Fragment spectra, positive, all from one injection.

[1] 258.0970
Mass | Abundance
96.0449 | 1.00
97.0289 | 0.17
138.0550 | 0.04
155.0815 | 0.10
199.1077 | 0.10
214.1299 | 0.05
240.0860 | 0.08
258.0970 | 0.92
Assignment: Ion formula probably C11H16NO6+. Confidence 0.67. RT 1.1 min.

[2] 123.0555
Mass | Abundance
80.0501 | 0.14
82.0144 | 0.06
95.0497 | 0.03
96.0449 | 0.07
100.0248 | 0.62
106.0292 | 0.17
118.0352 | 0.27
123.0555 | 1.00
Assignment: Peaks explained: 106.0292 C6H4NO+, 96.0449 C5H6NO+, 80.0501 C5H6N+. Composition C6H7N2O+; not identified further. RT 1.1 min.

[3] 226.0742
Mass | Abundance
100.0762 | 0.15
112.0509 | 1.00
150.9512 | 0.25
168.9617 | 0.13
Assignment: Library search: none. No formula scored well. Fragments with one fitting formula: 112.0509 C4H6N3O+, 100.0762 C5H10NO+. RT 1.5 min.

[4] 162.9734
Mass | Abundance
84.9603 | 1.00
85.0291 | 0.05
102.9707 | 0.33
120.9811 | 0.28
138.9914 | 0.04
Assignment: Reads as inorganic or metal-containing ion. Confidence 0.80. RT 1.6 min.

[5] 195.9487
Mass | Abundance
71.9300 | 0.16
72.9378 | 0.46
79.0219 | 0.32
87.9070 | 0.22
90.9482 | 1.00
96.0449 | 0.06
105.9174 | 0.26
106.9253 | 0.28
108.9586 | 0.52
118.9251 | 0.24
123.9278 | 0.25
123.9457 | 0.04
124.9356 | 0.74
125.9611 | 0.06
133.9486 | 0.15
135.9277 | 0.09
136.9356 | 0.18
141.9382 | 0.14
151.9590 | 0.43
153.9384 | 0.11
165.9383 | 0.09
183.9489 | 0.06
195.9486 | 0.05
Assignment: Reads as inorganic or metal-containing ion. Confidence 0.80. RT 1.6 min.

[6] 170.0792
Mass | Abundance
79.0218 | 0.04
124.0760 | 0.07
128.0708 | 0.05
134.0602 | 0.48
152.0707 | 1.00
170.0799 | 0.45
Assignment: Ion formula probably C6H13NNaO3+. This ion alone may not settle the call. RT 1.5 min.

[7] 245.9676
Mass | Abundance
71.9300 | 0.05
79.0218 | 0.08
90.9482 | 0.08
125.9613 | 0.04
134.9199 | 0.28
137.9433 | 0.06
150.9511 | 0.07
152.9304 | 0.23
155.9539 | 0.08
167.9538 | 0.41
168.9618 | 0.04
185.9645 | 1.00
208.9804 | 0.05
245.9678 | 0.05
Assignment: Reads as inorganic or metal-containing ion. Confidence 0.80. RT 1.5 min.

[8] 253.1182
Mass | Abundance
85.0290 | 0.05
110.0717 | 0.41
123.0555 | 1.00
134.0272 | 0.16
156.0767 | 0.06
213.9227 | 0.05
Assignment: C12H17N2O4+; most likely C12H17N2O4 as [M]+. No structure assigned. Confidence 0.79. RT 1.1 min.

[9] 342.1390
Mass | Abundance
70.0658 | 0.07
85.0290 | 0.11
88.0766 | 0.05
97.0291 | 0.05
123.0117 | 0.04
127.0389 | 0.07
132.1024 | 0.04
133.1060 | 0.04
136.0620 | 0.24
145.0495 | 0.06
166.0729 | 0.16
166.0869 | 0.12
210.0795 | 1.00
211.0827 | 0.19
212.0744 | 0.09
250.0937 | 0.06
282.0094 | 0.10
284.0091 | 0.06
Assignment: Composition C12H24NO10+; not identified further. A better scan would help confirm this. Some main peaks are unassigned, so the spectrum may be mixed. RT 1.2 min.

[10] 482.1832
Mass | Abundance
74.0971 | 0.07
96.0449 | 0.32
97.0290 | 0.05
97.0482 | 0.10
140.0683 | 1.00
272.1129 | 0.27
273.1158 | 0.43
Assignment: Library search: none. No formula scored well. Fragments with one fitting formula: 97.0290 C5H5O2+, 96.0449 C5H6NO+, 74.0971 C4H12N+. RT 1.2 min.

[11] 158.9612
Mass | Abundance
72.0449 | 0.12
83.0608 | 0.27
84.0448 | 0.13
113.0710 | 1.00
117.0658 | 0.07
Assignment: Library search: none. No formula scored well. RT 1.1 min.

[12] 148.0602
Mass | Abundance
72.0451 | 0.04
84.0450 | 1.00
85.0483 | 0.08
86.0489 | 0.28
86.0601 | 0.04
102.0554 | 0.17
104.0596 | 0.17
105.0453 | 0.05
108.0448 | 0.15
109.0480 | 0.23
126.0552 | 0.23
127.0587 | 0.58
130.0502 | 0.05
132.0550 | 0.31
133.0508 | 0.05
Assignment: Main product ions: 130.0502 C5H8NO3+, 102.0554 C4H8NO2+, 84.0450 C4H6NO+. C5H10NO4+; most likely C5H9NO4 as [M+H]+. No structure assigned. Some main peaks are unassigned, so the spectrum may be mixed. RT 1.1 min.

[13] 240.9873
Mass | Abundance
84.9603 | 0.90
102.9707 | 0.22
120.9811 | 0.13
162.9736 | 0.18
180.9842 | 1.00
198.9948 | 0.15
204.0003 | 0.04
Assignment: Reads as inorganic or metal-containing ion. Confidence 0.80. RT 1.5 min.

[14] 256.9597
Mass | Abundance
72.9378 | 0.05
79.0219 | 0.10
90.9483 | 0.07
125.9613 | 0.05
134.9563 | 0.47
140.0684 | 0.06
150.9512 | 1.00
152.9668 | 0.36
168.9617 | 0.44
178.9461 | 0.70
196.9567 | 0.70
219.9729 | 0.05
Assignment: Reads as inorganic or metal-containing ion. Confidence 0.80. RT 1.5 min.

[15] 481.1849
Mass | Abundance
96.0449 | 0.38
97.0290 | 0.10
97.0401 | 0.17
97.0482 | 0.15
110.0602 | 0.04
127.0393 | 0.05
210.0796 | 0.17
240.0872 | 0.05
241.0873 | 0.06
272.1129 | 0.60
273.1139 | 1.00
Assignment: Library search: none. No formula scored well. Fragments with one fitting formula: 97.0401 C4H5N2O+, 97.0290 C5H5O2+, 96.0449 C5H6NO+. RT 1.2 min.

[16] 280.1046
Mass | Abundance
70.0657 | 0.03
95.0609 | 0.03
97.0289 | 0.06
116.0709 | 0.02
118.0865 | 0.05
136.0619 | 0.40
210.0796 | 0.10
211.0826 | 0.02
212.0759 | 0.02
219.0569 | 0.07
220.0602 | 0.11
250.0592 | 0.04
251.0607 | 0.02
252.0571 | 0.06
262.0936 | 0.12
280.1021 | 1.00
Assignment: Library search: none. Tentative formulas, best first: C11H14N5O4+ 0.65. Top candidate: [M+H]+ of C11H13N5O4. Precursor loses H2O to 262.0936. Fragments with one fitting formula: 136.0619 C5H6N5+, 118.0865 C5H12NO2+, 97.0289 C5H5O2+. RT 1.2 min.

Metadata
Instrument: Q Exactive
Run type: medium control
Medium: modified maltose-yeast extract-malt extract agar
Study: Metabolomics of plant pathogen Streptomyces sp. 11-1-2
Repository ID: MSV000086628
